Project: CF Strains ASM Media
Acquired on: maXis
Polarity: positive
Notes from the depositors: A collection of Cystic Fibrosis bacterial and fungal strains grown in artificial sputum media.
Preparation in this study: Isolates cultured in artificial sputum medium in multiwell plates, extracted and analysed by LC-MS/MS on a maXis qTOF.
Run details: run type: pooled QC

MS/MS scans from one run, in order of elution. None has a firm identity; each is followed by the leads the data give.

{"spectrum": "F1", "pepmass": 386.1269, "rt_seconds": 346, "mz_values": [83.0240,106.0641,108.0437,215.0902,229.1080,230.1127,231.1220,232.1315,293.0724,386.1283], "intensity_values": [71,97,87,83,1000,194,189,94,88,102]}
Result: C18H20N5O3S+; most likely C18H19N5O3S as [M+H]+. No structure assigned.
Peak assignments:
- m/z 386.1283 precursor
- m/z 231.1220 C15H19S+ loss of C3HN5O3
- m/z 229.1080 C12H13N4O+ loss of C6H7NO2S
- m/z 215.0902 C14H15S+ loss of C4H5N5O3
- m/z 108.0437 C6H6NO+
- m/z 106.0641 C7H8N+
- m/z 83.0240 C3H3N2O+
Possible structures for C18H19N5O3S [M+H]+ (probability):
- COc1ccc(C)c(Nc2nccnc2NS(=O)(=O)c2cccc(N)c2)c1: 0.10
- something else: 0.90

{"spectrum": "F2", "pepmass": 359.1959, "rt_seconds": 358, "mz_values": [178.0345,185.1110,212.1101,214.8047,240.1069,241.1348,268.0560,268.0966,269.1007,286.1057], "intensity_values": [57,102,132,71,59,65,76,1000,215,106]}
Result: Best ion formula, uncertain: C20H27N2O4+. This scan alone may not settle the call. Some main peaks are unassigned, so the spectrum may be mixed.

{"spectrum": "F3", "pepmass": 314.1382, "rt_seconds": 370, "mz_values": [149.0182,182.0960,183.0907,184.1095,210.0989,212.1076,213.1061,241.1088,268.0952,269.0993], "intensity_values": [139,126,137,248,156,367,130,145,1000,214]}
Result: [M+H]+ of C18H19NO4; a weak lead is Coumarin 314, CCOC(=O)c1cc2cc3c4c(c2oc1=O)CCCN4CCC3 or something close to it. Class: Coumarins and derivatives.
Peak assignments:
- m/z 268.0952 C16H14NO3+ loss of C2H6O
- m/z 212.1076 C14H14NO+ loss of C4H6O3
- m/z 182.0960 C13H12N+ loss of C5H8O4
Possible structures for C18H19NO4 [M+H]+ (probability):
- Coumarin 314, CCOC(=O)c1cc2cc3c4c(c2oc1=O)CCCN4CCC3: 0.44
- something else: 0.56

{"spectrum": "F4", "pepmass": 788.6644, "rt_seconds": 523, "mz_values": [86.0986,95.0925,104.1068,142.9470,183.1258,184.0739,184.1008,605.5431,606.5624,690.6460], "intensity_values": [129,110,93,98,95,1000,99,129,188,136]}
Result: C44H91N3O6P+; most likely C44H87N2O6P as [M+NH4]+. No structure assigned.
Peak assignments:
- m/z 184.0739 C5H15NO4P+
- m/z 104.1068 C5H14NO+

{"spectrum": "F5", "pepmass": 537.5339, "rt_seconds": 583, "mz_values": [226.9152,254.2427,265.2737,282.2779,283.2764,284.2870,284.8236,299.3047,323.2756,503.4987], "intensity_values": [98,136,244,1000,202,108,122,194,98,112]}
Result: C34H69N2O2+; most likely C34H68N2O2 as [M+H]+. No structure assigned.
Peak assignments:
- m/z 299.3047 C18H39N2O+
- m/z 283.2764 C17H35N2O+
- m/z 282.2779 C18H36NO+
Possible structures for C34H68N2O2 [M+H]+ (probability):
- N-[2-(hexadecanoylamino)ethyl]hexadecanamide, CCCCCCCCCCCCCCCC(=O)NCCNC(=O)CCCCCCCCCCCCCCC: 0.38
- 2-hexyl-N-[2-(2-hexyldecanoylamino)ethyl]decanamide, CCCCCCCCC(CCCCCC)C(=O)NCCNC(=O)C(CCCCCC)CCCCCCCC: 0.03
- something else: 0.59

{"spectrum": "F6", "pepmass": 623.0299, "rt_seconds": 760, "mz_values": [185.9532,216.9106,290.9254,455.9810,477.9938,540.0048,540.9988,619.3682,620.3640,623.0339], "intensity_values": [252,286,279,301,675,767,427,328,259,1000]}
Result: No annotation.
